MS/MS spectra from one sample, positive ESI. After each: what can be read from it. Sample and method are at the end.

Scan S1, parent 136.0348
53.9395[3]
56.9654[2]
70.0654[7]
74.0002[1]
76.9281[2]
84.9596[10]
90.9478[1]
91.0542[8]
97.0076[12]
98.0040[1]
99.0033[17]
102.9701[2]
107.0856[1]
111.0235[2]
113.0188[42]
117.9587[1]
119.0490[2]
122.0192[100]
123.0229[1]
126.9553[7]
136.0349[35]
No confident formula. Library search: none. Elutes at 19 s.

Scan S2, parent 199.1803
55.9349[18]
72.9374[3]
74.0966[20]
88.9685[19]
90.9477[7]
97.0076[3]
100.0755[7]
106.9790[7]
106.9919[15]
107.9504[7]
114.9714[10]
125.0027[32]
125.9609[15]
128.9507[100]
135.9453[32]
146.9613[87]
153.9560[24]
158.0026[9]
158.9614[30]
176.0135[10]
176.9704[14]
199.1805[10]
Ion formula probably C11H23N2O+. The call may need more than this one scan. Much of the strong signal is not assigned to this ion. Elutes at 180 s.

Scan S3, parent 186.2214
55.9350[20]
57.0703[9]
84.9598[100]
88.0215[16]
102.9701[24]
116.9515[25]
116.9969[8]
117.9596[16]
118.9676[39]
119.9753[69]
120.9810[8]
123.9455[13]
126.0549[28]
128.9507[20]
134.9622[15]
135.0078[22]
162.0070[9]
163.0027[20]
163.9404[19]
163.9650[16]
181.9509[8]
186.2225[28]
The ion is C12H28N+. Much of the strong signal is not assigned to this ion. Elutes at 298 s.

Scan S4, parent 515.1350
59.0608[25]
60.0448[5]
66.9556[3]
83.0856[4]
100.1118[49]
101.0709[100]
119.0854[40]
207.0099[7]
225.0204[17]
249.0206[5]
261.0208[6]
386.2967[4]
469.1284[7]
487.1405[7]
Ranked ion formulas (unconfirmed): C17H27N2O16+ (score 0.87, explains 93%). If right, neutral C17H26N2O16, [M+H]+. If C17H27N2O16+: assigned ions: 487.1405 C16H27N2O15+, 469.1284 C16H25N2O14+, 261.0208 C4H9N2O11+, 249.0206 C3H9N2O11+, 119.0854 C9H11+, 101.0709 C4H9N2O+, 100.1118 C6H14N+, 60.0448 C2H6NO+, 59.0608 C2H7N2+. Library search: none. Elutes at 330 s.

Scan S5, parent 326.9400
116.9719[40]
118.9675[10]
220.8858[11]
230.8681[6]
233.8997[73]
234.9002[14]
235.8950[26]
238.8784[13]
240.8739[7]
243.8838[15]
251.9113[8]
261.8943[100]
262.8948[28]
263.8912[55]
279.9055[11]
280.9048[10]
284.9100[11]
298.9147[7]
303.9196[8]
Likely inorganic or metal-containing ion. Confidence 0.80. Elutes at 470 s.

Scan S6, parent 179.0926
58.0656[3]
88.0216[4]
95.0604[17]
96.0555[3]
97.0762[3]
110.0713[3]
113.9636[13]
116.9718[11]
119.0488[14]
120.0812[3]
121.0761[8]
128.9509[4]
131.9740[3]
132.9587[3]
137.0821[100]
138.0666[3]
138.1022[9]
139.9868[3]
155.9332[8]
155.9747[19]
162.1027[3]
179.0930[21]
C8H11N4O+; most likely C8H10N4O as [M+H]+. No structure assigned. Confidence 0.84. Elutes at 523 s.
Annotated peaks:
179.0930 C8H11N4O+ precursor
137.0821 C6H9N4+ (loss of C2H2O)
121.0761 C7H9N2+ (loss of CH2N2O)
95.0604 C5H7N2+ (loss of C3H4N2O)

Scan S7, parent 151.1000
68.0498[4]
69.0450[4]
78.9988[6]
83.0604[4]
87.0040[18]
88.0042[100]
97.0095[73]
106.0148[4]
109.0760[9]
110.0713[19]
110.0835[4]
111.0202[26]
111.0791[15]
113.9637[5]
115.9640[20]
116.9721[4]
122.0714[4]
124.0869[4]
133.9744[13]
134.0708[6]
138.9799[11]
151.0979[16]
C7H11N4+; most likely C7H10N4 as [M+H]+. No structure assigned. Much of the strong signal is not assigned to this ion. Elutes at 528 s.

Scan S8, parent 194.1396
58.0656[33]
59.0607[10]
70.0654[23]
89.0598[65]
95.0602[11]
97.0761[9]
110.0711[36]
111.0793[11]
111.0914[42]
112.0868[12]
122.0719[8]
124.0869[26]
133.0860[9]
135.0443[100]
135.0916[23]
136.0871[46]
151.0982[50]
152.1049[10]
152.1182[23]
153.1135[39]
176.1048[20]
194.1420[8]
Ion formula probably C9H16N5+. Confidence 0.56. Elutes at 538 s.
Annotated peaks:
194.1420 C9H16N5+ precursor
176.1048 C9H12N4+•
153.1135 C7H13N4+ (loss of C2H3N)
152.1182 C8H14N3+ (loss of CH2N2)
151.0982 C7H11N4+ (loss of C2H5N)
136.0871 C7H10N3+ (loss of C2H6N2)
135.0916 C8H11N2+ (loss of CH5N3)
124.0869 C6H10N3+ (loss of C3H6N2)
122.0719 C6H8N3+ (loss of C3H8N2)
112.0868 C5H10N3+ (loss of C4H6N2)
111.0914 C6H11N2+ (loss of C3H5N3)
110.0711 C5H8N3+ (loss of C4H8N2)
97.0761 C5H9N2+ (loss of C4H7N3)
95.0602 C5H7N2+ (loss of C4H9N3)
70.0654 C4H8N+
59.0607 C2H7N2+
58.0656 C3H8N+

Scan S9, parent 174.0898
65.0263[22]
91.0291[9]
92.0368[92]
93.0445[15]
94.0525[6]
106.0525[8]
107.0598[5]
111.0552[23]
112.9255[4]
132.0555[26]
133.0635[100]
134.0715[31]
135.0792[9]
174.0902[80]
No confident formula. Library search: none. Elutes at 583 s.

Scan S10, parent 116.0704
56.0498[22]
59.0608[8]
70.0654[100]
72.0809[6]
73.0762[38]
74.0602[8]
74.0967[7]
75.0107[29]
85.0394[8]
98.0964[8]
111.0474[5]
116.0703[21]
[M+H]+ of C5H9NO2, probably Proline, O=C(O)C1CCCN1. Likely class: Carboxylic acids and derivatives. Confidence 0.90. Elutes at 601 s.
Annotated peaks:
116.0703 C5H10NO2+ precursor
74.0602 C3H8NO+ (loss of C2H2O)
72.0809 C4H10N+ (loss of CO2)
70.0654 C4H8N+ pyrrolinium (proline/pyrrolidine immonium)
56.0498 C3H6N+ (loss of C2H4O2)
Candidates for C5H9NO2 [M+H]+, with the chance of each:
Proline, O=C(O)C1CCCN1 (0.90)
not listed (0.10)

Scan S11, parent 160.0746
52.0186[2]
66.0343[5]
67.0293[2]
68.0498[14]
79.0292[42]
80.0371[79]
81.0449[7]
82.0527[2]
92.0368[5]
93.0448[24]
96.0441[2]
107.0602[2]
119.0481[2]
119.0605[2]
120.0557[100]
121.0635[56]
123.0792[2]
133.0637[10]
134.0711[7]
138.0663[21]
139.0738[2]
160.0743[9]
No confident formula. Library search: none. Elutes at 677 s.

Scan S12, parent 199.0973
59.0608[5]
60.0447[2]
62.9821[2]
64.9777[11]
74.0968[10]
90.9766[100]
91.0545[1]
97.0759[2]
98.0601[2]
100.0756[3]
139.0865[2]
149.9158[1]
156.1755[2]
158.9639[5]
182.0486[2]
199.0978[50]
No confident formula. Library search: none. Elutes at 708 s.

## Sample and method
Acquired on: Q Exactive
Study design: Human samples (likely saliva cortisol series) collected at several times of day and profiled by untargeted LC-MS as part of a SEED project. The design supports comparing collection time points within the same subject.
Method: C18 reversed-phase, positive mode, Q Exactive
Run type: blank
Dataset: SEED - - part 1 Jan 2018
Accession: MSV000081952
